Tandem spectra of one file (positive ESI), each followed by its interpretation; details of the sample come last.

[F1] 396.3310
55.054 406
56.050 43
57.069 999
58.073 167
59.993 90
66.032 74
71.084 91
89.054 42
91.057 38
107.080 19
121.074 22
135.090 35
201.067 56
Ion formula probably C20H46NO6+. RT 141 s.
Assigned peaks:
  71.084 C5H11+
  57.069 C4H9+
  55.054 C4H7+
Possible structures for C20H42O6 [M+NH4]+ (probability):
  2-[2-[2-[2-(2-decoxyethoxy)ethoxy]ethoxy]ethoxy]ethanol, CCCCCCCCCCOCCOCCOCCOCCOCCO, p=0.16
  CCCCC(CC)CCCOCCOCCOCCOCCOCCO, p=0.06
  CCCCCCC(C)CCOCCOCCOCCOCCOCCO, p=0.04
  other, p=0.74

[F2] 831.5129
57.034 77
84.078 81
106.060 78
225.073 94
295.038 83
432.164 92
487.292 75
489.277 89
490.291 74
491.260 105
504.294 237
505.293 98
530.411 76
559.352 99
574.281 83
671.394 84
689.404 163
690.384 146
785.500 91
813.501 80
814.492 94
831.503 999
Losses from the precursor: NH3 to 814.492, H2O to 813.501. Small ions: 57.034 C3H5O+. RT 137 s.

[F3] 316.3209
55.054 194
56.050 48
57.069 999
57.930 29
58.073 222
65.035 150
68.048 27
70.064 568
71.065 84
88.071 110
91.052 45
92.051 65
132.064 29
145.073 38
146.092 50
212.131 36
Composition C19H42NO2+; not identified further. This scan alone may not settle the call. RT 135 s.
Assigned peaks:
  57.069 C4H9+
  55.054 C4H7+

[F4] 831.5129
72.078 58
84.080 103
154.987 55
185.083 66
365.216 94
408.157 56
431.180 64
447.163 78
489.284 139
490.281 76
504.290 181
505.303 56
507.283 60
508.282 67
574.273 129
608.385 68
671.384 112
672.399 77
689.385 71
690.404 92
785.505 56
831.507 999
Losses from the precursor: CH2O2 to 785.505. Small ions: 84.080 C5H10N+. Possible markers: 84.080 (lysine or pipecolate immonium). RT 138 s.

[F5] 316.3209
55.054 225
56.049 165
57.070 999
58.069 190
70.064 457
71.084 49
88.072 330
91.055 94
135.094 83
Tentatively 2-[2-hydroxyethyl(pentadecyl)amino]ethanol, CCCCCCCCCCCCCCCN(CCO)CCO or a related isomer (C19H41NO2, [M+H]+). Class: Organonitrogen compounds. RT 133 s.
Assigned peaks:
  71.084 C5H11+
  70.064 C4H8N+
  57.070 C4H9+
  56.049 C3H6N+
  55.054 C4H7+
Possible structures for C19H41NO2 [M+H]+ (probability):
  2-[2-hydroxyethyl(pentadecyl)amino]ethanol, CCCCCCCCCCCCCCCN(CCO)CCO, p=0.54
  other, p=0.46

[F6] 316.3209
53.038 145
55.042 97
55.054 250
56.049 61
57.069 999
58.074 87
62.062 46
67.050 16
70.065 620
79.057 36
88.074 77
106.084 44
Tentatively 2-[2-hydroxyethyl(pentadecyl)amino]ethanol, CCCCCCCCCCCCCCCN(CCO)CCO or a related isomer (C19H41NO2, [M+H]+). Class: Organonitrogen compounds. RT 135 s.
Assigned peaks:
  88.074 C4H10NO+
  70.065 C4H8N+
  57.069 C4H9+
  56.049 C3H6N+
  55.054 C4H7+
  53.038 C4H5+
Possible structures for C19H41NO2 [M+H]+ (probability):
  2-[2-hydroxyethyl(pentadecyl)amino]ethanol, CCCCCCCCCCCCCCCN(CCO)CCO, p=0.55
  other, p=0.45

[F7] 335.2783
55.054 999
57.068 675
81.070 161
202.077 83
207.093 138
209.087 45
Ion formula probably C18H39O5+. RT 142 s.
Assigned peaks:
  81.070 C6H9+
  57.068 C4H9+
  55.054 C4H7+
Possible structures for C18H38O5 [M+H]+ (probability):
  2-[2-[2-(2-decoxyethoxy)ethoxy]ethoxy]ethanol, CCCCCCCCCCOCCOCCOCCOCCO, p=0.14
  other, p=0.86

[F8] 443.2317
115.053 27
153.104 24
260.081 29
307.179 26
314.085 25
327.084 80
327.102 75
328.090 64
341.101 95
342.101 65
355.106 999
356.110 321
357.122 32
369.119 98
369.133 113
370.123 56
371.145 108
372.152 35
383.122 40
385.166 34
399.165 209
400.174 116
Ion formula probably C28H31N2O3+. Some main peaks are unassigned, so the spectrum may be mixed. RT 132 s.

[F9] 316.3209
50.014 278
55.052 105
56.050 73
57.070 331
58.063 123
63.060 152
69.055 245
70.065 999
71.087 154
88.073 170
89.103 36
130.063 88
Composition C19H42NO2+; not identified further. This scan alone may not settle the call. RT 139 s.
Assigned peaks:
  57.070 C4H9+

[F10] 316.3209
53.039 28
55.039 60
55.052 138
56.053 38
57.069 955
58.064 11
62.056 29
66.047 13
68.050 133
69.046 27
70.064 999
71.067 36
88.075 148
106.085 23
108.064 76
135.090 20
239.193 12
Tentatively 2-[2-hydroxyethyl(pentadecyl)amino]ethanol, CCCCCCCCCCCCCCCN(CCO)CCO or a related isomer (C19H41NO2, [M+H]+). RT 136 s.
Assigned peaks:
  88.075 C4H10NO+
  70.064 C4H8N+
  68.050 C4H6N+
  57.069 C4H9+
  55.052 C4H7+
Possible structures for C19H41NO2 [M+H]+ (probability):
  2-[2-hydroxyethyl(pentadecyl)amino]ethanol, CCCCCCCCCCCCCCCN(CCO)CCO, p=0.56
  other, p=0.44

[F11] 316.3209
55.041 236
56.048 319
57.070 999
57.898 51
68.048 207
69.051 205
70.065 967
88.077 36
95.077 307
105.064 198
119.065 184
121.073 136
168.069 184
Tentatively 2-[2-hydroxyethyl(pentadecyl)amino]ethanol, CCCCCCCCCCCCCCCN(CCO)CCO or a related isomer (C19H41NO2, [M+H]+). RT 133 s.
Assigned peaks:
  70.065 C4H8N+
  68.048 C4H6N+
  57.070 C4H9+
  56.048 C3H6N+
Possible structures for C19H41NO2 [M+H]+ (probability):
  2-[2-hydroxyethyl(pentadecyl)amino]ethanol, CCCCCCCCCCCCCCCN(CCO)CCO, p=0.52
  other, p=0.48

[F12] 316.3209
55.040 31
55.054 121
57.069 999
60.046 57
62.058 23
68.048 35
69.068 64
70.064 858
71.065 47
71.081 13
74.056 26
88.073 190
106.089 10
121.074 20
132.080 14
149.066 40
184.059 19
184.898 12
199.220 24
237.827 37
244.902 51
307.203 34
Tentatively 2-[2-hydroxyethyl(pentadecyl)amino]ethanol, CCCCCCCCCCCCCCCN(CCO)CCO or a related isomer (C19H41NO2, [M+H]+). RT 137 s.
Assigned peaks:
  70.064 C4H8N+
  60.046 C2H6NO+
  57.069 C4H9+
  55.054 C4H7+
Possible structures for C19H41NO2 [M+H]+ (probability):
  2-[2-hydroxyethyl(pentadecyl)amino]ethanol, CCCCCCCCCCCCCCCN(CCO)CCO, p=0.55
  other, p=0.45

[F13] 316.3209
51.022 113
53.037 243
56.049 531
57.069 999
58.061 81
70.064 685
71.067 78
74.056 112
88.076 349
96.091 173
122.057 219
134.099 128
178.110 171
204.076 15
Ion C19H42NO2+, likely [M+H]+ of C19H41NO2; structure open. RT 133 s.
Assigned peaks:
  88.076 C4H10NO+
  70.064 C4H8N+
  57.069 C4H9+
  56.049 C3H6N+
  53.037 C4H5+
  51.022 C4H3+
Possible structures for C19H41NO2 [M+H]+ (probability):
  2-[2-hydroxyethyl(pentadecyl)amino]ethanol, CCCCCCCCCCCCCCCN(CCO)CCO, p=0.33
  other, p=0.67

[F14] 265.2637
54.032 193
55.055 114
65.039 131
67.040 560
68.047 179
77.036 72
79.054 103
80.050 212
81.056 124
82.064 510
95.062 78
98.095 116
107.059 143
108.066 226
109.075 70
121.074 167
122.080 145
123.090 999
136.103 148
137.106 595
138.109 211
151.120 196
Small ions: 98.095 C6H12N+, 95.062 C5H7N2+, 80.050 C5H6N+, 65.039 C5H5+, 55.055 C4H7+, 54.032 C3H4N+. Formula candidates: C17H33N2+, score 0.38. RT 137 s.

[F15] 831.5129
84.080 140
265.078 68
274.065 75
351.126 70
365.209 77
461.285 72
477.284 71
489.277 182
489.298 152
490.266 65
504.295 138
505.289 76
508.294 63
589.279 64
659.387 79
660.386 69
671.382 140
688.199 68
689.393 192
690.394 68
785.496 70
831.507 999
Small ions: 84.080 C5H10N+. Possible markers: 84.080 (lysine or pipecolate immonium). RT 141 s.

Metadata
Source: Antarctic bacteria
MS platform: Agilent QTOF
Study: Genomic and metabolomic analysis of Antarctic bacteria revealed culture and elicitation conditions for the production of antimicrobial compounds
Keywords: Metabolome, Antarctic, Bacteria
